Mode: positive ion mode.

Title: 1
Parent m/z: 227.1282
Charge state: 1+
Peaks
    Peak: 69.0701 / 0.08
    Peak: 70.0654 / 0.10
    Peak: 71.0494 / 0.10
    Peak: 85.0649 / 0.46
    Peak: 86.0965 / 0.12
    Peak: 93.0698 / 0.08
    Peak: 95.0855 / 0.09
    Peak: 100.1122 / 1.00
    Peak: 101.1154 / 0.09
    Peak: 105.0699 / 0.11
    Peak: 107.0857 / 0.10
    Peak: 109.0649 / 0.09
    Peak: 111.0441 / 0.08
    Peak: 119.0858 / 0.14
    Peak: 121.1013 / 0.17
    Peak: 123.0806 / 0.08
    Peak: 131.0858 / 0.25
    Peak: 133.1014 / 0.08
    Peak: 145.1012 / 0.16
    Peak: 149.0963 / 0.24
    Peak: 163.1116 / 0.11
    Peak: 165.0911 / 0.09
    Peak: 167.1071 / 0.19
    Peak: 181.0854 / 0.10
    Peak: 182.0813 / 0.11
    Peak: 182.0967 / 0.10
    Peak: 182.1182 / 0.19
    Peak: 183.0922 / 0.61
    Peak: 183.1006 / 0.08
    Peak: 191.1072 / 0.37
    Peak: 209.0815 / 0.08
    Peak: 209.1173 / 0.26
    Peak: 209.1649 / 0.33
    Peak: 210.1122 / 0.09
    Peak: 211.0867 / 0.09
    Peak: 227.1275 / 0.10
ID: Precursor loses H2O to 209.1173, 2 H2O to 191.1072, C2H4O2 to 167.1071, CH2O2 + H2O to 163.1116. Low-mass fragments fit 167.1071 C10H15O2+, 149.0963 C10H13O+, 133.1014 C10H13+, 123.0806 C8H11O+, 121.1013 C9H13+, 119.0858 C9H11+, 111.0441 C6H7O2+, 109.0649 C7H9O+, 107.0857 C8H11+, 105.0699 C8H9+, 95.0855 C7H11+, 93.0698 C7H9+, 86.0965 C5H12N+, 85.0649 C5H9O+, 71.0494 C4H7O+, 70.0654 C4H8N+, 69.0701 C5H9+. No formula scored well. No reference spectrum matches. Retention 2.3 min.

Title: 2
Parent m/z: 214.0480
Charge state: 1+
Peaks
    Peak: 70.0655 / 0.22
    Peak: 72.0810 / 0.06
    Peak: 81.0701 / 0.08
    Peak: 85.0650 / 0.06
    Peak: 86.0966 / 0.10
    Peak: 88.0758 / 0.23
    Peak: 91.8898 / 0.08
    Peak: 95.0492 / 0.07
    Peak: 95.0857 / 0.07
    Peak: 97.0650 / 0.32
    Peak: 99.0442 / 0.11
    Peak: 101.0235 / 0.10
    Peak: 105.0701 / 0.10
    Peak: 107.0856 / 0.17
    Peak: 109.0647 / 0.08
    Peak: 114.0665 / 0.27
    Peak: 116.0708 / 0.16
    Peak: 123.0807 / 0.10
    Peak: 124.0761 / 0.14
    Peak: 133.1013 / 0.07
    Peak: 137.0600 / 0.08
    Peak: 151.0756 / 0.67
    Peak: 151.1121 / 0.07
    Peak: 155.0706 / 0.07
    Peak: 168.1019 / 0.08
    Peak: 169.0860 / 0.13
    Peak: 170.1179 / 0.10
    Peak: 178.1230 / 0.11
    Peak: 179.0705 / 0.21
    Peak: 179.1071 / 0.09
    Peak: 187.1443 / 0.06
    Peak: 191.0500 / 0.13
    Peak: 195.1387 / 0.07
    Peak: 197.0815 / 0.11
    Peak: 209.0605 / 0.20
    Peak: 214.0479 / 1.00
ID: Precursor loses H3PO4 to 116.0708. Low-mass fragments fit 137.0600 C8H9O2+, 116.0708 C5H10NO2+, 105.0701 C8H9+, 99.0442 C5H7O2+, 95.0492 C6H7O+, 88.0758 C4H10NO+, 72.0810 C4H10N+, 70.0655 C4H8N+. No formula scored well. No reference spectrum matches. Retention 2.4 min.

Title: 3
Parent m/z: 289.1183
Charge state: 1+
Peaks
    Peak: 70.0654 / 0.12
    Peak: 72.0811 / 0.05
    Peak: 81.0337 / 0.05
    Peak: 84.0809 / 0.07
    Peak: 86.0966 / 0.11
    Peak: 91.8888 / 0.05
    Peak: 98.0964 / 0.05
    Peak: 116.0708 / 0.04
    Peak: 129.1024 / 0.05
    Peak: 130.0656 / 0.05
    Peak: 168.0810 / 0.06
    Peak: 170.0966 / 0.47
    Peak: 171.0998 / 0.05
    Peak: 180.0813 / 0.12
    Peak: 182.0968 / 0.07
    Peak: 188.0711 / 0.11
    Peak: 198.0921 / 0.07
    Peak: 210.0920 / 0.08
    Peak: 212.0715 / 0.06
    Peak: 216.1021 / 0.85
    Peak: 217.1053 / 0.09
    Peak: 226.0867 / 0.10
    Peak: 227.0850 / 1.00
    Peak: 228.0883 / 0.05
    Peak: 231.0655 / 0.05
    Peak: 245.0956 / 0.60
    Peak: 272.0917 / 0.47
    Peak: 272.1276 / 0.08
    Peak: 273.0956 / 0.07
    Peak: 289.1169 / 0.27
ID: Ion C15H17N2O4+, likely [M+H]+ of C15H16N2O4; structure open. Retention 2.3 min.
Candidates for C15H16N2O4 [M+H]+, with the chance of each: O=C(O)CCC1NC(C(=O)O)Cc2c1[nH]c1ccccc21: 0.50; O=C(O)CCC1(C(=O)O)NCCc2c1[nH]c1ccccc21: 0.05; none of these: 0.45
Peak formulas, by exact mass: 289.1169 = C15H17N2O4+ (precursor); 272.0917 = C15H14NO4+ loss of NH3; 231.0655 = C13H11O4+ loss of C2H6N2; 226.0867 = C14H12NO2+ loss of CH5NO2; 216.1021 = C13H14NO2+ loss of C2H3NO2; 212.0715 = C13H10NO2+ loss of C2H7NO2; 210.0920 = C14H12NO+ loss of CH5NO3; 198.0921 = C13H12NO+ loss of C2H5NO3; 188.0711 = C11H10NO2+ loss of C4H7NO2; 182.0968 = C13H12N+ loss of C2H5NO4; 180.0813 = C13H10N+ loss of C2H7NO4; 170.0966 = C12H12N+ loss of C3H5NO4; 168.0810 = C12H10N+ loss of C3H7NO4; 130.0656 = C9H8N+ loss of C6H9NO4; 116.0708 = C5H10NO2+ loss of C10H7NO2; 98.0964 = C6H12N+ loss of C9H5NO4; 86.0966 = C5H12N+; 84.0809 = C5H10N+; 81.0337 = C5H5O+; 72.0811 = C4H10N+; 70.0654 = C4H8N+

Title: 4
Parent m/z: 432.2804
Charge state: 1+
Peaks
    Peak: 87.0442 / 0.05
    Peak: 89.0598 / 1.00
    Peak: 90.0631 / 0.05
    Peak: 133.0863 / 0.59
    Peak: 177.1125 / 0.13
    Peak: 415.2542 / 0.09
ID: Likely Nonaethylene glycol, OCCOCCOCCOCCOCCOCCOCCOCCOCCO (C18H38O10, [M+NH4]+). Class: Organooxygen compounds. Retention 2.5 min.
Candidates for C18H38O10 [M+NH4]+, with the chance of each: Nonaethylene glycol, OCCOCCOCCOCCOCCOCCOCCOCCOCCO: 0.88; none of these: 0.12
Peak formulas, by exact mass: 415.2542 = C18H39O10+ loss of NH3; 177.1125 = C8H17O4+ (piece *CCOCCOCCOCCO); 133.0863 = C6H13O3+ (piece *CCOCCOCCO); 89.0598 = C4H9O2+ (piece *CCOCCO); 87.0442 = C4H7O2+

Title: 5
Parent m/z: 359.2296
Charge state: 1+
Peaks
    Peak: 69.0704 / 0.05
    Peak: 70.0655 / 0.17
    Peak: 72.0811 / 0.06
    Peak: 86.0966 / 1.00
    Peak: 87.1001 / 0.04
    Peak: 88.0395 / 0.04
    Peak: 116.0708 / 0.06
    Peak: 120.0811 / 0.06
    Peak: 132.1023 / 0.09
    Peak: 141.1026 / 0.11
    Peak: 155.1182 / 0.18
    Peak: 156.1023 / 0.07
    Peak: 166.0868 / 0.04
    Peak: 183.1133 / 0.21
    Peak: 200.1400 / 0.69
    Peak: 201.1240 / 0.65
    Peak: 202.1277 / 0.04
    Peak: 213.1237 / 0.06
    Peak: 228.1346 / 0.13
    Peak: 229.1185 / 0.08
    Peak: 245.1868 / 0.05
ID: Tentatively Asn-Leu-Ile, CCC(C)C(NC(=O)C(CC(C)C)NC(=O)C(N)CC(N)=O)C(=O)O or a related isomer (C16H30N4O5, [M+H]+). Retention 2.5 min.
Peak formulas, by exact mass: 245.1868 = C12H25N2O3+ loss of C4H6N2O2; 229.1185 = C10H17N2O4+ loss of C6H14N2O; 228.1346 = C10H18N3O3+ loss of C6H13NO2; 213.1237 = C10H17N2O3+ loss of C6H14N2O2; 201.1240 = C9H17N2O3+ loss of C7H14N2O2; 200.1400 = C9H18N3O2+ loss of C7H13NO3; 183.1133 = C9H15N2O2+ loss of C7H16N2O3; 166.0868 = C9H12NO2+ loss of C7H19N3O3; 156.1023 = C8H14NO2+; 155.1182 = C8H15N2O+; 141.1026 = C7H13N2O+; 132.1023 = C6H14NO2+; 120.0811 = C8H10N+; 116.0708 = C5H10NO2+; 88.0395 = C3H6NO2+; 86.0966 = C5H12N+; 72.0811 = C4H10N+; 70.0655 = C4H8N+; 69.0704 = C5H9+

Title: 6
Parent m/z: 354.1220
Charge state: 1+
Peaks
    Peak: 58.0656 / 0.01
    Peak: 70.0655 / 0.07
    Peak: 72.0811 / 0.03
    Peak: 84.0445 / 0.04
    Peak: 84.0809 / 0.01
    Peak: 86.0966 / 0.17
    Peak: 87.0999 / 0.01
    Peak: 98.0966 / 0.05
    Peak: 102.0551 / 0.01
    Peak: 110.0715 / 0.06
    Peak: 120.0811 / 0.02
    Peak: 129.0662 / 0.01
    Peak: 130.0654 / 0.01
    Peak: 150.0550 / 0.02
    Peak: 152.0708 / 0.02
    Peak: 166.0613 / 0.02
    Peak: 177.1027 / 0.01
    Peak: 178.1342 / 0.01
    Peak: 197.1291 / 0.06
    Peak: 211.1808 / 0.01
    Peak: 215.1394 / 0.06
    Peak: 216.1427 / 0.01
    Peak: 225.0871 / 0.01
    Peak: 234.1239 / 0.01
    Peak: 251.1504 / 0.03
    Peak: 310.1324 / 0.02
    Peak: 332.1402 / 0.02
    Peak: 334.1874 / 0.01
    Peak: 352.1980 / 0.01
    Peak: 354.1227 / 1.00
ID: Ion formula probably C17H18FN3NaO3+. This ion alone may not settle the call. Retention 2.5 min.
Peak formulas, by exact mass: 354.1227 = C17H18FN3NaO3+ (precursor); 310.1324 = C16H18FN3NaO+ loss of CO2; 234.1239 = C12H16N3O2+ loss of C5H2FNaO; 178.1342 = C10H16N3+ loss of C7H2FNaO3; 177.1027 = C10H13N2O+ loss of C7H5FNNaO2; 166.0613 = C7H8N3O2+ loss of C10H10FNaO; 152.0708 = C8H10NO2+; 150.0550 = C8H8NO2+; 130.0654 = C9H8N+; 129.0662 = C5H9N2O2+; 120.0811 = C8H10N+; 110.0715 = C5H8N3+; 102.0551 = C4H8NO2+; 98.0966 = C6H12N+; 86.0966 = C5H12N+; 84.0809 = C5H10N+; 84.0445 = C4H6NO+; 72.0811 = C4H10N+; 70.0655 = C4H8N+; 58.0656 = C3H8N+

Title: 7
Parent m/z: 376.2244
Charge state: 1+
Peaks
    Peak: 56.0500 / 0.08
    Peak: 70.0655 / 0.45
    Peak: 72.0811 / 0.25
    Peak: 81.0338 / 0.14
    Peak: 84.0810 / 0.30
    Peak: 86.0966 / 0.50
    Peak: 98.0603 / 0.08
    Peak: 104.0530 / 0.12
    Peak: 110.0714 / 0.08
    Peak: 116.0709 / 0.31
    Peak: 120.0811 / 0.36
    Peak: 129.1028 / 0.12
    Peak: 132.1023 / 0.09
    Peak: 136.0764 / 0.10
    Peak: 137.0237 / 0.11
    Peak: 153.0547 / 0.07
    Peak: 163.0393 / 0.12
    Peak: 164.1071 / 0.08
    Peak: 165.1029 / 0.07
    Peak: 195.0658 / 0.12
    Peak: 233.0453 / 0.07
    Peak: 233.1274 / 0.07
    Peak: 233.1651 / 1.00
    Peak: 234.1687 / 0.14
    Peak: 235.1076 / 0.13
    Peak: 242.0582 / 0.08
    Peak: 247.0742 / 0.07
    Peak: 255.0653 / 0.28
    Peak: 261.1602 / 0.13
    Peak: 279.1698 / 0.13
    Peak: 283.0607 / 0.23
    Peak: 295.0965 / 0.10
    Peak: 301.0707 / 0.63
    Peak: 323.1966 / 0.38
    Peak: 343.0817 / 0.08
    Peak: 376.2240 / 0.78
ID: Low-mass fragments fit 165.1029 C9H13N2O+, 164.1071 C10H14NO+, 153.0547 C8H9O3+, 136.0764 C8H10NO+, 132.1023 C6H14NO2+, 129.1028 C6H13N2O+, 120.0811 C8H10N+, 116.0709 C5H10NO2+, 110.0714 C5H8N3+, 98.0603 C5H8NO+, 86.0966 C5H12N+, 84.0810 C5H10N+, 81.0338 C5H5O+, 72.0811 C4H10N+, 70.0655 C4H8N+, 56.0500 C3H6N+. No formula scored well. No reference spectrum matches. Retention 2.4 min.

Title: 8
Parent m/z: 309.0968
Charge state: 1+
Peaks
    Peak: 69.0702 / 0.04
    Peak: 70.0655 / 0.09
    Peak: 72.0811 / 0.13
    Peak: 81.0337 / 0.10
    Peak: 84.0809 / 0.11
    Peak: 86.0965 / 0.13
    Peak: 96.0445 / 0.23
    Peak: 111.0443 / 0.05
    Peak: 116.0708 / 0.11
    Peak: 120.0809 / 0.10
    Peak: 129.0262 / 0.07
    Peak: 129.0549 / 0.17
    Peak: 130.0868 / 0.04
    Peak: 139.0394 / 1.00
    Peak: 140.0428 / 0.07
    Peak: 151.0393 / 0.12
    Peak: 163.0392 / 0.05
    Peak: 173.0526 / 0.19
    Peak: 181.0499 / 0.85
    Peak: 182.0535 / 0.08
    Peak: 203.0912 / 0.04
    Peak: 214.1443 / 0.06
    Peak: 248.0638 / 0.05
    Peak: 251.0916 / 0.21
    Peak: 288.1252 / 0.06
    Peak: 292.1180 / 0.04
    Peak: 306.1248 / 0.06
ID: Low-mass fragments fit 139.0394 C7H7O3+, 129.0549 C6H9O3+, 120.0809 C8H10N+, 116.0708 C5H10NO2+, 96.0445 C5H6NO+, 86.0965 C5H12N+, 84.0809 C5H10N+, 81.0337 C5H5O+, 72.0811 C4H10N+, 70.0655 C4H8N+. Tentative formulas, best first: C9H18N4O6P+, score 0.34. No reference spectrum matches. Retention 2.3 min.

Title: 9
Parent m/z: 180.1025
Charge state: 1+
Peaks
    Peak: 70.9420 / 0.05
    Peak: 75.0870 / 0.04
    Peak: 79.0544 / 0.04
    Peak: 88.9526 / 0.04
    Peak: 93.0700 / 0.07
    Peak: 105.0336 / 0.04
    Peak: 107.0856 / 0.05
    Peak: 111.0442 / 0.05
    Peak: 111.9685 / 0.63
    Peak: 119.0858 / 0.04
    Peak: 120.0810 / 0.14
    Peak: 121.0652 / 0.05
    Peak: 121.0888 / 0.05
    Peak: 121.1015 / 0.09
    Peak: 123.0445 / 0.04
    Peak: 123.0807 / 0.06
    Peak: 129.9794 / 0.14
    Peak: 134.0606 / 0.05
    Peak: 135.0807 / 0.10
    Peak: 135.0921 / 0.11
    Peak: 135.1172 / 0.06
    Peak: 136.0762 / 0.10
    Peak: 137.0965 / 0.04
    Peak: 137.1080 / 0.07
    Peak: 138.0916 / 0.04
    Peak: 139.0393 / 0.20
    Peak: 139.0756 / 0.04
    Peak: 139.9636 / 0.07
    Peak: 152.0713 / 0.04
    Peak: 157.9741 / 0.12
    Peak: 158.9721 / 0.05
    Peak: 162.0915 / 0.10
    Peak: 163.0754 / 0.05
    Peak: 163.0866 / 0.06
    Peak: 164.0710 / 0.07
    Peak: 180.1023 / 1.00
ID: Ion formula probably C10H14NO2+. This scan alone may not settle the call. Retention 2.5 min.

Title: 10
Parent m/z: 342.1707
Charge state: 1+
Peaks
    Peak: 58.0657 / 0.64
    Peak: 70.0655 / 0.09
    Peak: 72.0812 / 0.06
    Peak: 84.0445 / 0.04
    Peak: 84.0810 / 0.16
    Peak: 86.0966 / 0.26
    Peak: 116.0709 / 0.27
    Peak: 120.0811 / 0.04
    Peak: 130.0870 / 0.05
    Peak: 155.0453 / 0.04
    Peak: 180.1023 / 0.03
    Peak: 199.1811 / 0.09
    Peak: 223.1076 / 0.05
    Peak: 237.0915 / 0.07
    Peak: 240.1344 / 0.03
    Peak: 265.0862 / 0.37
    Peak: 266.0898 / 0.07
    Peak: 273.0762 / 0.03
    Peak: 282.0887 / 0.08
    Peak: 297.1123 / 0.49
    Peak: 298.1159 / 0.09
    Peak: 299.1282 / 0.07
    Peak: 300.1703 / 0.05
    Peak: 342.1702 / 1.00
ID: Composition C20H24NO4+; not identified further. Class: Aporphines. Retention 2.4 min.
Candidates for C20H23NO4 [M+H]+, with the chance of each: Magnoflorine, COc1cc2c3c(c1[O-])-c1c(ccc(OC)c1O)CC3[N+](C)(C)CC2: 0.30; none of these: 0.70
Peak formulas, by exact mass: 342.1702 = C20H24NO4+ (precursor); 299.1282 = C18H19O4+ loss of C2H5N; 297.1123 = C18H17O4+ loss of C2H7N; 282.0887 = C17H14O4+•; 265.0862 = C17H13O3+ loss of C3H11NO; 237.0915 = C16H13O2+ loss of C4H11NO2; 180.1023 = C10H14NO2+ loss of C10H10O2; 130.0870 = C6H12NO2+; 120.0811 = C8H10N+; 116.0709 = C5H10NO2+; 86.0966 = C5H12N+; 84.0810 = C5H10N+; 84.0445 = C4H6NO+; 72.0812 = C4H10N+; 70.0655 = C4H8N+; 58.0657 = C3H8N+

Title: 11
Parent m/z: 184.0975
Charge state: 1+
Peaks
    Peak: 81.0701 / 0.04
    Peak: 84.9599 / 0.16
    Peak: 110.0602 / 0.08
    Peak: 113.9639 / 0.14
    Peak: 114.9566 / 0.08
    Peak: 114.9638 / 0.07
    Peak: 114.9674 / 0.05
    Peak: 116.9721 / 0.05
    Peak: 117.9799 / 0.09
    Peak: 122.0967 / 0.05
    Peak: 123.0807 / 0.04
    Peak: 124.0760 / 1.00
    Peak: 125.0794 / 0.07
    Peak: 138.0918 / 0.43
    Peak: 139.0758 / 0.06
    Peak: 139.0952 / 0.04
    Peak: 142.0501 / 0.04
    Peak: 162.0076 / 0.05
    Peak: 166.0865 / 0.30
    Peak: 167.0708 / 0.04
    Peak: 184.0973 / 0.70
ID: Ion C9H14NO3+, likely [M+H]+ of C9H13NO3; structure open. Retention 2.5 min.
Candidates for C9H13NO3 [M+H]+, with the chance of each: CC1(C)OC(=O)C2C(=O)NCCC21: 0.07; O=C(O)CC12CCCN1C(=O)CC2 (in silico): 0.04; none of these: 0.89
Peak formulas, by exact mass: 184.0973 = C9H14NO3+ (precursor); 167.0708 = C9H11O3+ loss of NH3; 166.0865 = C9H12NO2+ loss of H2O; 142.0501 = C6H8NO3+ loss of C3H6; 139.0758 = C8H11O2+ loss of CH3NO; 138.0918 = C8H12NO+ loss of CH2O2; 124.0760 = C7H10NO+ loss of C2H4O2; 123.0807 = C8H11O+ loss of CH3NO2; 122.0967 = C8H12N+ loss of CH2O3; 110.0602 = C6H8NO+ loss of C3H6O2; 81.0701 = C6H9+ loss of C3H5NO3

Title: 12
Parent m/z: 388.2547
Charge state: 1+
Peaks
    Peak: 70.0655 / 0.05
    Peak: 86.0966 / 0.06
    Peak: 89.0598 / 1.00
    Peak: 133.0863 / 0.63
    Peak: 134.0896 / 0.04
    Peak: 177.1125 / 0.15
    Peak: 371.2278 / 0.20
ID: Likely Octaethylene glycol, OCCOCCOCCOCCOCCOCCOCCOCCO (C16H34O9, [M+NH4]+). Retention 2.4 min.
Candidates for C16H34O9 [M+NH4]+, with the chance of each: Octaethylene glycol, OCCOCCOCCOCCOCCOCCOCCOCCO: 0.90; none of these: 0.10
Peak formulas, by exact mass: 371.2278 = C16H35O9+ loss of NH3; 177.1125 = C8H17O4+ (piece *CCOCCOCCOCCO); 133.0863 = C6H13O3+ (piece *CCOCCOCCO); 89.0598 = C4H9O2+ (piece *CCOCCO)

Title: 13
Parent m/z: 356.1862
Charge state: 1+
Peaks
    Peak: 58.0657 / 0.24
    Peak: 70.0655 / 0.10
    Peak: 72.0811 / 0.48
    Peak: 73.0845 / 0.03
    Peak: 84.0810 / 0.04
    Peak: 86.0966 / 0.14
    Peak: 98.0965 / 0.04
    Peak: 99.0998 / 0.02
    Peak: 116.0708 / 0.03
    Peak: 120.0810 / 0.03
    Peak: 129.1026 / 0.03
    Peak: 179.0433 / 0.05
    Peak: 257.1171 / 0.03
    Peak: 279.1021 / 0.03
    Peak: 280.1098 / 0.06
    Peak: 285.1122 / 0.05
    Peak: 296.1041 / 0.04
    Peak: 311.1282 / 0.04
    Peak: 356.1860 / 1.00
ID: Composition C21H26NO4+; not identified further. This scan alone may not settle the call. Retention 2.5 min.
Peak formulas, by exact mass: 356.1860 = C21H26NO4+ (precursor); 311.1282 = C19H19O4+ loss of C2H7N; 285.1122 = C17H17O4+ loss of C4H9N; 280.1098 = C18H16O3+•; 279.1021 = C18H15O3+ loss of C3H11NO; 257.1171 = C16H17O3+ loss of C5H9NO; 120.0810 = C8H10N+; 116.0708 = C5H10NO2+; 98.0965 = C6H12N+; 86.0966 = C5H12N+; 84.0810 = C5H10N+; 72.0811 = C4H10N+; 70.0655 = C4H8N+; 58.0657 = C3H8N+

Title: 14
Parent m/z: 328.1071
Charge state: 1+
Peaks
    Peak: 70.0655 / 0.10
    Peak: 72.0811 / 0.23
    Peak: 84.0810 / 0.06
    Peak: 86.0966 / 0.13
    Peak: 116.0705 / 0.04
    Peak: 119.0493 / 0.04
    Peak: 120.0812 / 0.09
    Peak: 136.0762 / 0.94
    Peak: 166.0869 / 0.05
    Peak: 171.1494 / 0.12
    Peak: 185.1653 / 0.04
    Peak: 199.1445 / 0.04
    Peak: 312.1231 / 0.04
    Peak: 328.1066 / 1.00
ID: [M+Na]+ of C15H16FN3O3; best candidate, uncertain: NCCNc1cc2c(cc1F)c(=O)c(C(=O)O)cn2C1CC1. Class: Quinolines and derivatives. This ion alone may not settle the call. Retention 2.4 min.
Peak formulas, by exact mass: 328.1066 = C15H16FN3NaO3+ (precursor); 119.0493 = C8H7O+; 116.0705 = C5H10NO2+; 86.0966 = C5H12N+; 84.0810 = C5H10N+; 72.0811 = C4H10N+; 70.0655 = C4H8N+

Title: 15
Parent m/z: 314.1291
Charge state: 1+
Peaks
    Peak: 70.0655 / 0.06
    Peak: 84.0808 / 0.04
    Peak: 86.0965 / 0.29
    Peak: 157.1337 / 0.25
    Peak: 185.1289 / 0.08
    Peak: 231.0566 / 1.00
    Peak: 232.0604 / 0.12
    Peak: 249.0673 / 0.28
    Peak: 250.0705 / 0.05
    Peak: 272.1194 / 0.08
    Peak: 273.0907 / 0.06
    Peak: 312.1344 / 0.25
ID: Low-mass fragments fit 157.1337 C8H17N2O+, 86.0965 C5H12N+, 70.0655 C4H8N+. No formula scored well. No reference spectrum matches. Retention 2.5 min.

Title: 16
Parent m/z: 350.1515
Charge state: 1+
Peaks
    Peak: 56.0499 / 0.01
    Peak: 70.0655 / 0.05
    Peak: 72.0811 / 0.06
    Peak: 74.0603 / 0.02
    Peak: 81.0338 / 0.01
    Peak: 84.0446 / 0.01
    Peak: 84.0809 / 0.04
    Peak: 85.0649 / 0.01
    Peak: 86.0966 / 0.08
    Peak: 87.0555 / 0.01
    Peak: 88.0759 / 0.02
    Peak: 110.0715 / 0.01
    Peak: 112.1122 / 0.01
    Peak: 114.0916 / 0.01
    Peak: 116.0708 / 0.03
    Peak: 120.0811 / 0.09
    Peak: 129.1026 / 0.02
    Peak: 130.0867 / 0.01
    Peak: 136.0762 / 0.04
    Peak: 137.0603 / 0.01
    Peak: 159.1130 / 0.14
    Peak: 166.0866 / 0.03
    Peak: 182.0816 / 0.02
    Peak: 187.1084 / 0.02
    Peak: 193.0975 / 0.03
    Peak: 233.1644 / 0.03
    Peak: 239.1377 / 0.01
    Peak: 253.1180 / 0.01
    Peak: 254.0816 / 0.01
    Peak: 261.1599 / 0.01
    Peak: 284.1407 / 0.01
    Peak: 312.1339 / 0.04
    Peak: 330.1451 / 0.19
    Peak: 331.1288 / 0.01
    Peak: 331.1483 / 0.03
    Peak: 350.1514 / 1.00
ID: Ion formula probably C17H21FN3O4+. This ion alone may not settle the call. Retention 2.4 min.
Peak formulas, by exact mass: 350.1514 = C17H21FN3O4+ (precursor); 330.1451 = C17H20N3O4+ loss of HF; 312.1339 = C17H18N3O3+ loss of H3FO; 261.1599 = C15H21N2O2+ loss of C2FNO2; 254.0816 = C15H12NO3+ loss of C2H9FN2O; 253.1180 = C12H17N2O4+ loss of C5H4FN; 233.1644 = C14H21N2O+ loss of C3FNO3; 193.0975 = C10H13N2O2+ loss of C7H8FNO2; 187.1084 = C8H15N2O3+ loss of C9H6FNO; 182.0816 = C9H12NO3+ loss of C8H9FN2O; 166.0866 = C9H12NO2+ loss of C8H9FN2O2; 159.1130 = C7H15N2O2+ loss of C10H6FNO2; 130.0867 = C6H12NO2+; 129.1026 = C6H13N2O+; 120.0811 = C8H10N+; 116.0708 = C5H10NO2+; 114.0916 = C6H12NO+; 112.1122 = C7H14N+; 110.0715 = C5H8N3+; 88.0759 = C4H10NO+; 87.0555 = C3H7N2O+; 86.0966 = C5H12N+; 85.0649 = C5H9O+; 84.0809 = C5H10N+; 84.0446 = C4H6NO+; 81.0338 = C5H5O+; 74.0603 = C3H8NO+; 72.0811 = C4H10N+; 70.0655 = C4H8N+; 56.0499 = C3H6N+

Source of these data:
Species: Homo sapiens
Instrument: Q Exactive
Preparation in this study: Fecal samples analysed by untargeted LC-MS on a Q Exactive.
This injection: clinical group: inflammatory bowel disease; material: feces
Dataset: IBD Stool Samples Metabolomics
